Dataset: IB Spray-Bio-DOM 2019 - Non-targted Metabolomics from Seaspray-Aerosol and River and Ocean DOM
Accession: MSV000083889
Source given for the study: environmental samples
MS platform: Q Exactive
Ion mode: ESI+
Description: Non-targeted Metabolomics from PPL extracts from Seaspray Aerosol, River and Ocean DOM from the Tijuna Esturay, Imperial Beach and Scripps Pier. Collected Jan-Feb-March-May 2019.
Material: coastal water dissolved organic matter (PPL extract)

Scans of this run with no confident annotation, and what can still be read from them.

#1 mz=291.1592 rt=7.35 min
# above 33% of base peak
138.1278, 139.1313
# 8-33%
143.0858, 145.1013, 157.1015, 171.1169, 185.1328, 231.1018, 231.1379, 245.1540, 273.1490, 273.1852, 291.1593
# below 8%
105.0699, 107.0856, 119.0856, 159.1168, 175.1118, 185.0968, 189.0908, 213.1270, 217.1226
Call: Ion formula C17H23O4+; adduct and structure open.

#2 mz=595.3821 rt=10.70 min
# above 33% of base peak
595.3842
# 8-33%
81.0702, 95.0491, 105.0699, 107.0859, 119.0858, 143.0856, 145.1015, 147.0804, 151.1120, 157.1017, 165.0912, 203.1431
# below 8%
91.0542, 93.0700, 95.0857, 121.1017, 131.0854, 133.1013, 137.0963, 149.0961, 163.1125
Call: [M+Na]+ of C31H56O9; best candidate, uncertain: CCCCCCCCCc1ccc(OCCOCCOCCOCCOCCOCCOCCOCCO)cc1. Another ion of the same compound would help confirm this.
Peak formulas, by exact mass: 81.0702: C6H9+; 91.0542: C7H7+; 93.0700: C7H9+; 95.0491: C6H7O+; 95.0857: C7H11+; 105.0699: C8H9+; 107.0859: C8H11+; 119.0858: C9H11+; 121.1017: C9H13+; 131.0854: C10H11+; 137.0963: C9H13O+; 143.0856: C11H11+; 147.0804: C10H11O+; 149.0961: C10H13O+; 151.1120: C10H15O+; 157.1017: C12H13+; 163.1125: C11H15O+; 165.0912: C10H13O2+; 203.1431: C14H19O+; 595.3842: C31H56NaO9+ (precursor)

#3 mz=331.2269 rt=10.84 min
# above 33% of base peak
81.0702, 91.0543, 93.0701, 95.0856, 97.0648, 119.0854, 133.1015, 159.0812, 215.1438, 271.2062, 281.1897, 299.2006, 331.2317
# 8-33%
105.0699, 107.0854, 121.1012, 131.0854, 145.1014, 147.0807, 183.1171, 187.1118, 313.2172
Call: Tentatively CCCCCC=CC=C1C=CC(=O)C1CC=CCCCC(=O)OC or a related isomer (C21H30O3, [M+H]+).
Peak formulas, by exact mass: 81.0702: C6H9+; 91.0543: C7H7+; 93.0701: C7H9+; 95.0856: C7H11+; 97.0648: C6H9O+; 105.0699: C8H9+; 107.0854: C8H11+; 119.0854: C9H11+; 121.1012: C9H13+; 131.0854: C10H11+; 147.0807: C10H11O+ (C11H20O2 lost); 159.0812: C11H11O+ (C10H20O2 lost); 183.1171: C14H15+ (C7H16O3 lost); 187.1118: C13H15O+ (C8H16O2 lost); 215.1438: C15H19O+ (C6H12O2 lost); 271.2062: C19H27O+ (C2H4O2 lost); 281.1897: C20H25O+ (CH6O2 lost); 299.2006: C20H27O2+ (CH4O lost); 313.2172: C21H29O2+ (H2O lost)
Structure candidates for C21H30O3 [M+H]+, most likely first: 0.13 CCCCCC=CC=C1C=CC(=O)C1CC=CCCCC(=O)OC; 0.87 other

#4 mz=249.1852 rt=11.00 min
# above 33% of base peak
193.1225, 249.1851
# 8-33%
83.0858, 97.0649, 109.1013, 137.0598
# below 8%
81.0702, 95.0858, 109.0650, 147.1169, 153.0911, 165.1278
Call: Ion formula C16H25O2+; adduct and structure open. This scan alone may not settle the call.
Peak formulas, by exact mass: 81.0702: C6H9+ (C10H16O2 lost); 83.0858: C6H11+ (C10H14O2 lost); 95.0858: C7H11+ (C9H14O2 lost); 97.0649: C6H9O+ (C10H16O lost); 109.0650: C7H9O+ (C9H16O lost); 109.1013: C8H13+ (C8H12O2 lost); 137.0598: C8H9O2+ (C8H16 lost); 147.1169: C11H15+ (C5H10O2 lost); 153.0911: C9H13O2+ (C7H12 lost); 165.1278: C11H17O+ (C5H8O lost); 193.1225: C12H17O2+ (C4H8 lost); 249.1851: C16H25O2+ (precursor)

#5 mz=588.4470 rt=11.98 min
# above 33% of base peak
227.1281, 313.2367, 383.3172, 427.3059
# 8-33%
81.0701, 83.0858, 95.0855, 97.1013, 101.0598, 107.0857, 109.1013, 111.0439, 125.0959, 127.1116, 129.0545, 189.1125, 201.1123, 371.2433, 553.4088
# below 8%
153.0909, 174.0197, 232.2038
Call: Tentative composition C30H63NNaO8+. Another ion of the same compound would help confirm this.
Peak formulas, by exact mass: 81.0701: C6H9+; 83.0858: C6H11+; 95.0855: C7H11+; 97.1013: C7H13+; 101.0598: C5H9O2+; 107.0857: C8H11+; 109.1013: C8H13+; 111.0439: C6H7O2+; 125.0959: C8H13O+; 127.1116: C8H15O+; 129.0545: C6H9O3+; 153.0909: C9H13O2+; 189.1125: C9H17O4+; 201.1123: C10H17O4+; 227.1281: C12H19O4+; 313.2367: C18H33O4+

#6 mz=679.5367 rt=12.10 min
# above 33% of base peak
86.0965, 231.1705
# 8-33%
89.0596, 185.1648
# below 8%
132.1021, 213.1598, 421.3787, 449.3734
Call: Tentative composition C38H71N4O6+.
Peak formulas, by exact mass: 86.0965: C5H12N+; 132.1021: C6H14NO2+; 185.1648: C10H21N2O+; 213.1598: C11H21N2O2+; 231.1705: C11H23N2O3+; 421.3787: C26H49N2O2+; 449.3734: C27H49N2O3+

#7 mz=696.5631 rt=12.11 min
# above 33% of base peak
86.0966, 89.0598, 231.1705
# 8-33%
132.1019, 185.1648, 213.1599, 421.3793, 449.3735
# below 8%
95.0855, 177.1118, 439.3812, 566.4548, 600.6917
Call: Likely formula C38H70N4O6 ([M+NH4]+, ion C38H74N5O6+).
Peak formulas, by exact mass: 86.0966: C5H12N+; 95.0855: C7H11+; 132.1019: C6H14NO2+; 185.1648: C10H21N2O+; 213.1599: C11H21N2O2+; 231.1705: C11H23N2O3+; 421.3793: C26H49N2O2+; 449.3735: C27H49N2O3+

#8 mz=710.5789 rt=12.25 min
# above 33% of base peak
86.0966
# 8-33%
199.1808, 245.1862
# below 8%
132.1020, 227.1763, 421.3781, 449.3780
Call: Tentative composition C39H76N5O6+.
Peak formulas, by exact mass: 86.0966: C5H12N+; 132.1020: C6H14NO2+; 199.1808: C11H23N2O+; 227.1763: C12H23N2O2+; 245.1862: C12H25N2O3+
Structure candidates for C39H72N4O6 [M+NH4]+, most likely first: 0.10 CCCCCCCCCCCCC1CC(=O)NC(CC(C)C)C(=O)NC(CC(C)C)C(=O)NC(CC(C)C)C(=O)NC(CC(C)C)C(=O)O1 (in silico); 0.90 other
